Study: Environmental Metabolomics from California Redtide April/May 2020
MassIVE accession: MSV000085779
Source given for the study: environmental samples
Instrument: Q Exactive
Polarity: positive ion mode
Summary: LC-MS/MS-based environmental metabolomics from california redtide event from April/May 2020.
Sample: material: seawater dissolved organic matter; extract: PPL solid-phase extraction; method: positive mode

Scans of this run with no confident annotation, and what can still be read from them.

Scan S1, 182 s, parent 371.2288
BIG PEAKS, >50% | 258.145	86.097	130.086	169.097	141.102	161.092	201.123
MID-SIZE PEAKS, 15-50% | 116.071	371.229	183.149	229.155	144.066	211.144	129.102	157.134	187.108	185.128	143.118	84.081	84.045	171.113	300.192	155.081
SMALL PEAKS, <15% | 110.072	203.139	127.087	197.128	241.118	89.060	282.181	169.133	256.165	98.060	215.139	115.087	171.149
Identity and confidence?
C17H31N4O5+; most likely C17H30N4O5 as [M+H]+. No structure assigned.
Fragment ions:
- 371.229: C17H31N4O5+ precursor
- 300.192: C14H26N3O4+ (loss of C3H5NO)
- 282.181: C14H24N3O3+ (loss of C3H7NO2)
- 258.145: C11H20N3O4+
- 256.165: C12H22N3O3+
- 241.118: C11H17N2O4+
- 229.155: C11H21N2O3+
- 215.139: C10H19N2O3+
- 211.144: C11H19N2O2+
- 203.139: C9H19N2O3+
- 201.123: C9H17N2O3+
- 197.128: C10H17N2O2+
- 187.108: C8H15N2O3+
- 185.128: C9H17N2O2+
- 183.149: C10H19N2O+
- 171.149: C9H19N2O+
- 171.113: C8H15N2O2+
- 169.133: C9H17N2O+
- 169.097: C8H13N2O2+
- 161.092: C6H13N2O3+
- 157.134: C8H17N2O+
- 155.081: C7H11N2O2+
- 144.066: C6H10NO3+
- 143.118: C7H15N2O+
- 141.102: C7H13N2O+
- 130.086: C6H12NO2+
- 129.102: C6H13N2O+
- 127.087: C6H11N2O+
- 116.071: C5H10NO2+
- 115.087: C5H11N2O+
- 110.072: C5H8N3+
- 98.060: C5H8NO+
- 86.097: C5H12N+
- 84.081: C5H10N+
- 84.045: C4H6NO+

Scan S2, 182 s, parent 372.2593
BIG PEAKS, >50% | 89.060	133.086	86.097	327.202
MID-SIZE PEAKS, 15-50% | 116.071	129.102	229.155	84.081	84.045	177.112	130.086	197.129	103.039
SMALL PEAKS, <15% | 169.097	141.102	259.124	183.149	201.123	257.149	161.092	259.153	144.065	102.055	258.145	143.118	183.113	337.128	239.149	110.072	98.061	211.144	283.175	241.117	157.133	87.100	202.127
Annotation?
Ion formula C16H38NO8+; adduct and structure open. This scan alone may not settle the call.
Fragment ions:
- 327.202: C14H31O8+ (loss of C2H7N)
- 283.175: C12H27O7+ (loss of C4H11NO)
- 239.149: C10H23O6+
- 177.112: C8H17O4+
- 103.039: C4H7O3+
- 89.060: C4H9O2+

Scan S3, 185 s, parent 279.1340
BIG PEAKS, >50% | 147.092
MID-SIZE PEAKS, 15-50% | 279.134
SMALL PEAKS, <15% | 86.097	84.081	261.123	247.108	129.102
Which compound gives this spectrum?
[M+H]+ of C14H18N2O4, probably alpha-ribazole, Cc1cc2ncn(C3OC(CO)C(O)C3O)c2cc1C.
Candidates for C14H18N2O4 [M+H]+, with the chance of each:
- alpha-ribazole, Cc1cc2ncn(C3OC(CO)C(O)C3O)c2cc1C (0.79)
- other (0.21)
Fragment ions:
- 279.134: C14H19N2O4+ precursor
- 147.092: C9H11N2+ from *n1cnc2cc(C)c(C)cc21
- 86.097: C5H12N+

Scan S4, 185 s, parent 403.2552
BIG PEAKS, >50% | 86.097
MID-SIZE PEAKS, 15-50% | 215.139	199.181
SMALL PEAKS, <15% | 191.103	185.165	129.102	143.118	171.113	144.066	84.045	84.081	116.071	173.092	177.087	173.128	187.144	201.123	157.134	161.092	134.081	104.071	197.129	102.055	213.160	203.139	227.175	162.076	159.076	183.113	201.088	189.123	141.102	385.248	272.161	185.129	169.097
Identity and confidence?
C18H35N4O6+; most likely C18H34N4O6 as [M+H]+. No structure assigned.
Fragment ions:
- 227.175: C12H23N2O2+
- 215.139: C10H19N2O3+
- 213.160: C11H21N2O2+
- 203.139: C9H19N2O3+
- 201.123: C9H17N2O3+
- 201.088: C8H13N2O4+
- 199.181: C11H23N2O+
- 197.129: C10H17N2O2+
- 191.103: C7H15N2O4+
- 189.123: C8H17N2O3+
- 187.144: C9H19N2O2+
- 185.165: C10H21N2O+
- 183.113: C9H15N2O2+
- 177.087: C6H13N2O4+
- 173.128: C8H17N2O2+
- 173.092: C7H13N2O3+
- 171.113: C8H15N2O2+
- 162.076: C6H12NO4+
- 161.092: C6H13N2O3+
- 159.076: C6H11N2O3+
- 157.134: C8H17N2O+
- 144.066: C6H10NO3+
- 143.118: C7H15N2O+
- 141.102: C7H13N2O+
- 134.081: C5H12NO3+
- 129.102: C6H13N2O+
- 116.071: C5H10NO2+
- 104.071: C4H10NO2+
- 102.055: C4H8NO2+
- 86.097: C5H12N+
- 84.081: C5H10N+
- 84.045: C4H6NO+

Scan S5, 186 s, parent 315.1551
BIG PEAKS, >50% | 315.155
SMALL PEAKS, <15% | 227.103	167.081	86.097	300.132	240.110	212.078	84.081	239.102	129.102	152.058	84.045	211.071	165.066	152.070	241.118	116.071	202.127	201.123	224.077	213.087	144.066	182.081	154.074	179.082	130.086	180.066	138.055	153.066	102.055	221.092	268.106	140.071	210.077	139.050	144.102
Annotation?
Tentative composition C14H23N2O6+.
Fragment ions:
- 315.155: C14H23N2O6+ precursor
- 300.132: C13H20N2O6+•
- 241.118: C11H17N2O4+ (loss of C3H6O2)
- 240.110: C11H16N2O4+•
- 239.102: C11H15N2O4+ (loss of C3H8O2)
- 227.103: C10H15N2O4+ (loss of C4H8O2)
- 221.092: C11H13N2O3+ (loss of C3H10O3)
- 213.087: C9H13N2O4+
- 212.078: C9H12N2O4+•
- 211.071: C9H11N2O4+
- 210.077: C10H12NO4+
- 201.123: C9H17N2O3+
- 182.081: C9H12NO3+
- 180.066: C9H10NO3+
- 179.082: C9H11N2O2+
- 167.081: C8H11N2O2+
- 165.066: C8H9N2O2+
- 153.066: C7H9N2O2+
- 152.070: C8H10NO2+
- 152.058: C7H8N2O2+•
- 144.102: C7H14NO2+
- 144.066: C6H10NO3+
- 140.071: C7H10NO2+
- 139.050: C6H7N2O2+
- 138.055: C7H8NO2+
- 130.086: C6H12NO2+
- 129.102: C6H13N2O+
- 116.071: C5H10NO2+
- 102.055: C4H8NO2+
- 86.097: C5H12N+
- 84.081: C5H10N+
- 84.045: C4H6NO+

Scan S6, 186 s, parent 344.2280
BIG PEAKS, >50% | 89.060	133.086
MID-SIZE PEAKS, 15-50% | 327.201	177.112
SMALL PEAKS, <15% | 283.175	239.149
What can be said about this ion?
[M+NH4]+ of C14H30O8, probably heptaethylene glycol, OCCOCCOCCOCCOCCOCCOCCO.
Candidates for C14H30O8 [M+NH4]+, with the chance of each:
- heptaethylene glycol, OCCOCCOCCOCCOCCOCCOCCO (0.86)
- other (0.14)
Fragment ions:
- 327.201: C14H31O8+ (loss of NH3)
- 177.112: C8H17O4+ from *CCOCCOCCOCCO
- 89.060: C4H9O2+ from *CCOCCO

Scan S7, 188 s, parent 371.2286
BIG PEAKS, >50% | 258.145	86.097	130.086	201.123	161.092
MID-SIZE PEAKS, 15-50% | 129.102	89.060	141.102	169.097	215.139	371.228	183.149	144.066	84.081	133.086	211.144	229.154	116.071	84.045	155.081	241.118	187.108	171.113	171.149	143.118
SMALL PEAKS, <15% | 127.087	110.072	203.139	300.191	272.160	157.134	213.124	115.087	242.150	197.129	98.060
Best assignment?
Tentative composition C17H31N4O5+.
Fragment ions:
- 371.228: C17H31N4O5+ precursor
- 300.191: C14H26N3O4+ (loss of C3H5NO)
- 272.160: C12H22N3O4+ (loss of C5H9NO)
- 258.145: C11H20N3O4+
- 242.150: C11H20N3O3+
- 241.118: C11H17N2O4+
- 229.154: C11H21N2O3+
- 215.139: C10H19N2O3+
- 213.124: C10H17N2O3+
- 211.144: C11H19N2O2+
- 203.139: C9H19N2O3+
- 201.123: C9H17N2O3+
- 197.129: C10H17N2O2+
- 187.108: C8H15N2O3+
- 183.149: C10H19N2O+
- 171.149: C9H19N2O+
- 171.113: C8H15N2O2+
- 169.097: C8H13N2O2+
- 161.092: C6H13N2O3+
- 157.134: C8H17N2O+
- 155.081: C7H11N2O2+
- 144.066: C6H10NO3+
- 143.118: C7H15N2O+
- 141.102: C7H13N2O+
- 130.086: C6H12NO2+
- 129.102: C6H13N2O+
- 127.087: C6H11N2O+
- 116.071: C5H10NO2+
- 115.087: C5H11N2O+
- 110.072: C5H8N3+
- 98.060: C5H8NO+
- 86.097: C5H12N+
- 84.081: C5H10N+
- 84.045: C4H6NO+

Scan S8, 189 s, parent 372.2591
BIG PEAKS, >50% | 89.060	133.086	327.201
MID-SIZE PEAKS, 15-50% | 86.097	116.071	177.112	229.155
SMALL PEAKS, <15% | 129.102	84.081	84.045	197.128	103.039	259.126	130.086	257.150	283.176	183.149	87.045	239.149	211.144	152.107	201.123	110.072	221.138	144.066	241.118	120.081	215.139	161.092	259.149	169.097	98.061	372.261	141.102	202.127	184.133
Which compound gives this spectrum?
Tentative composition C16H38NO8+.
Fragment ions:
- 372.261: C16H38NO8+ precursor
- 327.201: C14H31O8+ (loss of C2H7N)
- 283.176: C12H27O7+ (loss of C4H11NO)
- 239.149: C10H23O6+
- 177.112: C8H17O4+
- 152.107: C9H14NO+
- 103.039: C4H7O3+
- 89.060: C4H9O2+
- 87.045: C4H7O2+
